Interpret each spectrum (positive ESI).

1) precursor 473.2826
MZ:70.0601 | intensity:7; MZ:121.0904 | intensity:6;
MZ:127.0896 | intensity:5; MZ:143.1149 | intensity:9;
MZ:145.0812 | intensity:5; MZ:152.1020 | intensity:6 | ion:C4H14N3O3+;
MZ:155.0748 | intensity:8; MZ:176.0604 | intensity:9;
MZ:183.1472 | intensity:15 | ion:C10H19N2O+; MZ:198.0364 | intensity:5;
MZ:200.0418 | intensity:7; MZ:208.0906 | intensity:9 | ion:C6H14N3O5+;
MZ:217.1304 | intensity:22 | ion:C8H17N4O3+; MZ:218.1373 | intensity:8;
MZ:225.1521 | intensity:8; MZ:226.1766 | intensity:6;
MZ:229.1553 | intensity:100 | ion:C11H21N2O3+; MZ:230.1650 | intensity:10 | ion:C14H20N3+;
MZ:231.1659 | intensity:7; MZ:244.1291 | intensity:5 | ion:C10H18N3O4+;
MZ:245.1161 | intensity:6; MZ:247.0459 | intensity:12 | ion:C10H7N4O4+;
MZ:251.8985 | intensity:5; MZ:256.0429 | intensity:6;
MZ:269.1914 | intensity:6 | ion:C19H25O+; MZ:291.1117 | intensity:7 | ion:C13H15N4O4+;
MZ:342.1792 | intensity:5 | ion:C19H24N3O3+; MZ:357.1127 | intensity:7;
MZ:366.2284 | intensity:5 | ion:C20H32NO5+; MZ:367.1438 | intensity:6;
MZ:376.2250 | intensity:5 | ion:C20H30N3O4+ loss of C5H7NO; MZ:379.6700 | intensity:7;
MZ:397.1682 | intensity:7; MZ:399.2161 | intensity:5;
MZ:409.1473 | intensity:7; MZ:447.1761 | intensity:5
Identity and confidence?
C25H37N4O5+; most likely C25H36N4O5 as [M+H]+. No structure assigned. A better scan would help confirm this. Observed at 2.8 min.
Candidates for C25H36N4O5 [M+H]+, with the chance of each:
  CCC(C)C(NC(=O)C1CCCN1C(=O)C(Cc1ccccc1)NC(=O)C1CCCN1)C(=O)O (in silico) (14%)
  something else (86%)

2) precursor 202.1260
MZ:92.0615 | intensity:8; MZ:120.0406 | intensity:6;
MZ:130.0750 | intensity:7; MZ:159.0673 | intensity:100;
MZ:160.0789 | intensity:13; MZ:161.0737 | intensity:5;
MZ:172.0743 | intensity:5 | ion:C11H10NO+ loss of C2H6; MZ:182.0820 | intensity:7;
MZ:185.0961 | intensity:5 | ion:C13H13O+ loss of NH3; MZ:200.1142 | intensity:6;
MZ:202.1237 | intensity:58 | ion:precursor
Annotation?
C13H16NO+; most likely C13H15NO as [M+H]+. No structure assigned. Observed at 2.8 min.

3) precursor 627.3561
MZ:70.0655 | intensity:14 | ion:C4H8N+; MZ:165.0653 | intensity:12 | ion:C8H9N2O2+;
MZ:193.1160 | intensity:10; MZ:196.1127 | intensity:9 | ion:C14H14N+;
MZ:199.0874 | intensity:13 | ion:C12H11N2O+; MZ:217.1314 | intensity:11;
MZ:218.1396 | intensity:10; MZ:229.1533 | intensity:70 | ion:C11H21N2O3+;
MZ:230.1195 | intensity:14 | ion:C14H16NO2+; MZ:245.1261 | intensity:18;
MZ:286.1765 | intensity:42 | ion:C13H24N3O4+; MZ:296.1360 | intensity:9;
MZ:309.1303 | intensity:9; MZ:320.1661 | intensity:11 | ion:C21H22NO2+;
MZ:324.1589 | intensity:9; MZ:333.1955 | intensity:9;
MZ:337.2251 | intensity:14; MZ:348.1121 | intensity:10;
MZ:348.2430 | intensity:19; MZ:356.1138 | intensity:9 | ion:C19H18NO6+;
MZ:365.2258 | intensity:11; MZ:380.1084 | intensity:10;
MZ:383.2286 | intensity:100; MZ:384.2342 | intensity:20;
MZ:407.1643 | intensity:10; MZ:412.1312 | intensity:9;
MZ:424.2009 | intensity:11 | ion:C22H26N5O4+; MZ:449.2275 | intensity:9;
MZ:471.1311 | intensity:10; MZ:472.1416 | intensity:11;
MZ:475.4576 | intensity:14; MZ:481.1732 | intensity:9;
MZ:513.3058 | intensity:12; MZ:514.1149 | intensity:10;
MZ:590.7599 | intensity:10; MZ:623.7741 | intensity:12
Which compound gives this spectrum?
Tentative composition C32H47N6O7+. Observed at 2.9 min.
Candidates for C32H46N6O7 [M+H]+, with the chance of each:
  Isoleucine, L-prolyl-phenylalanyl-prolylglycyl-prolyl-, CCC(C)C(NC(=O)C1CCCN1C(=O)CNC(=O)C1CCCN1C(=O)C(Cc1ccccc1)NC(=O)C1CCCN1)C(=O)O (40%)
  something else (60%)

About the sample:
Organism or sample type: Pseudomonas aeruginosa
Mass spectrometer: microTOF LC
Study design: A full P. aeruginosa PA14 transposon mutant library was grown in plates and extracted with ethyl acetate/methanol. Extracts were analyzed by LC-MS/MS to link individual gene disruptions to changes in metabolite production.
Strain: PA14
Extract: ethyl acetate/methanol
Genotype: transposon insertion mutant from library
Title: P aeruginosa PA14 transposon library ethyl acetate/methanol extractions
Keywords: proteomics
MassIVE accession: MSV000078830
